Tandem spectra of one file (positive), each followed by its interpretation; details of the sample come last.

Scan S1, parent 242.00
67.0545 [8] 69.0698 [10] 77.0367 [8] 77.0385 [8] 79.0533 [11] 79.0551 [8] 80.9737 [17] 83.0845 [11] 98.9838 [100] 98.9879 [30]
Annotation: No confident match or formula. Retention 12.1 min.

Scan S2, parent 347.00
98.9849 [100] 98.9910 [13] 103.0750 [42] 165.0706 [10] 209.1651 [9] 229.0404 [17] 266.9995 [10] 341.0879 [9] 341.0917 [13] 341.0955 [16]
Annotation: Small ions: 103.0750 C5H11O2+. Retention 12.0 min.

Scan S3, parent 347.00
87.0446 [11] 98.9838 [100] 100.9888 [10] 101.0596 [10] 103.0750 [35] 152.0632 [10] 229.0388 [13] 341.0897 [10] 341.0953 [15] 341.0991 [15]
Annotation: Small ions: 103.0750 C5H11O2+, 101.0596 C5H9O2+, 87.0446 C4H7O2+. Retention 12.0 min.

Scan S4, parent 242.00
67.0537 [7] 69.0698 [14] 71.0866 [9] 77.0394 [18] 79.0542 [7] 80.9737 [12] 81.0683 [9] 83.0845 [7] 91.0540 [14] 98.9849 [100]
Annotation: Unknown. Retention 12.1 min.

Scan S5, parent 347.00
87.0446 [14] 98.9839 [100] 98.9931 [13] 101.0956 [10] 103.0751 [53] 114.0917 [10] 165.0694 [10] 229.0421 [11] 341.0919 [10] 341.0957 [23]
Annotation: Small ions: 114.0917 C6H12NO+, 103.0751 C5H11O2+. Retention 12.1 min.

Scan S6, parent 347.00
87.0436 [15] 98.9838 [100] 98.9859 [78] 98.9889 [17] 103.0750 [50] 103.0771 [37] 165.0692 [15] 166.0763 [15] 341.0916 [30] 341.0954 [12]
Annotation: Small ions: 103.0750 C5H11O2+. Retention 12.1 min.

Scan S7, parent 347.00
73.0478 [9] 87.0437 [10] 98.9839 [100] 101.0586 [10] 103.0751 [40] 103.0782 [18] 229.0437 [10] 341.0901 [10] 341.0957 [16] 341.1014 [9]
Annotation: Small ions: 103.0751 C5H11O2+, 87.0437 C4H7O2+. Retention 12.1 min.

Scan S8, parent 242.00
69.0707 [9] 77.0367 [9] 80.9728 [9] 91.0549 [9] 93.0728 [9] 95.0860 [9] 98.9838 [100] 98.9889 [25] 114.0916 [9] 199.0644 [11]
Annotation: No annotation. Retention 12.0 min.

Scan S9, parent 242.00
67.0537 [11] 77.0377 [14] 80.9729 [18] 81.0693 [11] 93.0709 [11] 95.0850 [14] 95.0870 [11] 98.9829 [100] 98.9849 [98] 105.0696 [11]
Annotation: Not annotated. Retention 12.1 min.

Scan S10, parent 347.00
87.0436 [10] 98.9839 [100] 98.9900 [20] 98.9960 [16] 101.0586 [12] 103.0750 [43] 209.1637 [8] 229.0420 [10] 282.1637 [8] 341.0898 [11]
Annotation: Small ions: 103.0750 C5H11O2+, 87.0436 C4H7O2+. Retention 12.1 min.

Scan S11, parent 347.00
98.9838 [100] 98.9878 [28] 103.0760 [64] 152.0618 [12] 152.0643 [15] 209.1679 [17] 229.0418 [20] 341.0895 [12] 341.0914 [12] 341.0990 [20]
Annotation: Unassigned. Retention 12.1 min.

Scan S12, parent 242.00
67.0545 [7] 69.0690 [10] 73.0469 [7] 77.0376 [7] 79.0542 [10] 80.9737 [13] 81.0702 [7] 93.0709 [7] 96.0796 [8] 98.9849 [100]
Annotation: Not annotated. Retention 12.1 min.

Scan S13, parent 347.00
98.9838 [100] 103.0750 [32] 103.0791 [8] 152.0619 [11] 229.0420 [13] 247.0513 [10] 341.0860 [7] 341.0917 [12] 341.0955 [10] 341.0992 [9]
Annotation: Small ions: 103.0750 C5H11O2+. Retention 12.0 min.

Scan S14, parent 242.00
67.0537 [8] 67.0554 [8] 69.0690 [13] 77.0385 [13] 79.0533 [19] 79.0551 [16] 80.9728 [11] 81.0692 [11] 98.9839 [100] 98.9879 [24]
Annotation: No annotation. Retention 12.0 min.

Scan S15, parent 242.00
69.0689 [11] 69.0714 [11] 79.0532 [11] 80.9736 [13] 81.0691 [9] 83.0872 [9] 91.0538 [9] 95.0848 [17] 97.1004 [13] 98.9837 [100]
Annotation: Not annotated. Retention 12.0 min.

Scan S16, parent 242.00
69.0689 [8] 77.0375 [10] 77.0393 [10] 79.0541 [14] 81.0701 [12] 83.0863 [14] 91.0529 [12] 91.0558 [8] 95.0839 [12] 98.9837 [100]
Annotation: No confident match or formula. Retention 12.0 min.

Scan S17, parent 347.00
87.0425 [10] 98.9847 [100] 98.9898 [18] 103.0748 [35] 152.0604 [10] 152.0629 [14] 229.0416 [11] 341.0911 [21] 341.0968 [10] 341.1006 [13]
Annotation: Not annotated. Retention 12.0 min.

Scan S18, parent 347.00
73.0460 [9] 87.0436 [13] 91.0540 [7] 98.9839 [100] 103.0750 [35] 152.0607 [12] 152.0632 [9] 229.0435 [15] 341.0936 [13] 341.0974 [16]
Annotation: Small ions: 103.0750 C5H11O2+, 91.0540 C7H7+. Retention 12.1 min.

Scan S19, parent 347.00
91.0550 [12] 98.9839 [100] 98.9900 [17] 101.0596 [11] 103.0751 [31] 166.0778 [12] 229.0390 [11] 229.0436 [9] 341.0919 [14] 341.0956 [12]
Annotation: Small ions: 103.0751 C5H11O2+, 101.0596 C5H9O2+. Retention 12.1 min.

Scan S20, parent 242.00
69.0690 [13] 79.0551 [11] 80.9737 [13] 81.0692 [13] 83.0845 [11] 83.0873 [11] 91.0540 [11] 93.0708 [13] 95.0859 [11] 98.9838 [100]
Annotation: No confident match or formula. Retention 12.1 min.

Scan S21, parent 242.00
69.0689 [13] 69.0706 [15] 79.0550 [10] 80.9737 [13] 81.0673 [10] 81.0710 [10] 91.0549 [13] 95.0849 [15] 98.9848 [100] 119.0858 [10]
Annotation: No confident match or formula. Retention 12.1 min.

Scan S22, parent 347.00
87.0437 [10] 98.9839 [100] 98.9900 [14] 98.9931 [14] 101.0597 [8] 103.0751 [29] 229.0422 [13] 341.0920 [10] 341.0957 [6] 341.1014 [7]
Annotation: Small ions: 103.0751 C5H11O2+, 101.0597 C5H9O2+, 87.0437 C4H7O2+. Retention 12.0 min.

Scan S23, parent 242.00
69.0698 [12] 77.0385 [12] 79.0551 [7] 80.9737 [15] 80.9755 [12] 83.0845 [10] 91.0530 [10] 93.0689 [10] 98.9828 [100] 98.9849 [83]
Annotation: Unknown. Retention 12.1 min.

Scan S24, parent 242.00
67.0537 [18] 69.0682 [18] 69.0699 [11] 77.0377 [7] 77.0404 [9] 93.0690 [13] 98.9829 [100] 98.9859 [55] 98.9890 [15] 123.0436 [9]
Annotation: Unknown. Retention 12.1 min.

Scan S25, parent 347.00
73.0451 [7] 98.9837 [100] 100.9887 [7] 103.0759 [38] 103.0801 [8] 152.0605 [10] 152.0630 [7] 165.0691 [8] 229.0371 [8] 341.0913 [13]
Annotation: No confident match or formula. Retention 12.0 min.

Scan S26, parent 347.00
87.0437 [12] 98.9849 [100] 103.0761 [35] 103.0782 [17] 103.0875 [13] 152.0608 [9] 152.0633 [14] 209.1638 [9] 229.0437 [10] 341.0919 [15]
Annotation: Small ions: 87.0437 C4H7O2+. Retention 12.1 min.

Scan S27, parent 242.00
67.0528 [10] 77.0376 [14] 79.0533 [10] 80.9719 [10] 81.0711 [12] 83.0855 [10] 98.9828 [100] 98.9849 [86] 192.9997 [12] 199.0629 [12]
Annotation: No confident match or formula. Retention 12.0 min.

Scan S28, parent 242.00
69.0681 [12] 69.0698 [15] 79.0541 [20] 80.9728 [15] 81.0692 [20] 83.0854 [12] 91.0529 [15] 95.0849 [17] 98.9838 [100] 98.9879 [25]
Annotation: Unassigned. Retention 12.1 min.

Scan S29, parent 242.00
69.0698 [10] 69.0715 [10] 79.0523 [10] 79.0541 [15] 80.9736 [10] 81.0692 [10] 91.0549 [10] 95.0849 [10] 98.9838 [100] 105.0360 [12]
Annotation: Not annotated. Retention 12.0 min.

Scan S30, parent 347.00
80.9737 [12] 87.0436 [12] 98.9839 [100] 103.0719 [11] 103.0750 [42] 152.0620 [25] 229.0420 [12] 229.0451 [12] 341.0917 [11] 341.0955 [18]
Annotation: Small ions: 103.0750 C5H11O2+. Retention 12.0 min.

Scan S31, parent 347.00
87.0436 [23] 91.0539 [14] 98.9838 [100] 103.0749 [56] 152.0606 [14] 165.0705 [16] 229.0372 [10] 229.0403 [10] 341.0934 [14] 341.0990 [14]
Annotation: Small ions: 91.0539 C7H7+. Retention 12.1 min.

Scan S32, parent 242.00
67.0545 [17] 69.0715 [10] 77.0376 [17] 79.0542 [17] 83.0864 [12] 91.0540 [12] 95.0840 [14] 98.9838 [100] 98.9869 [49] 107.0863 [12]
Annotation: No annotation. Retention 12.1 min.

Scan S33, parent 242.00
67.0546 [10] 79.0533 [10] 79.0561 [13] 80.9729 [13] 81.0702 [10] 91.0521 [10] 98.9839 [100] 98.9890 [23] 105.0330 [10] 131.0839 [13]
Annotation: Not annotated. Retention 12.1 min.

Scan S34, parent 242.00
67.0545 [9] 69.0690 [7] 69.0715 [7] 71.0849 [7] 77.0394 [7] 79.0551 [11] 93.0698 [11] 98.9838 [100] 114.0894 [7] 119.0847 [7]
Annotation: Not annotated. Retention 12.1 min.

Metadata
Sample metadata: method: pre-defined method, reversed-phase LC-HRMS; run type: blank
Keywords: Network
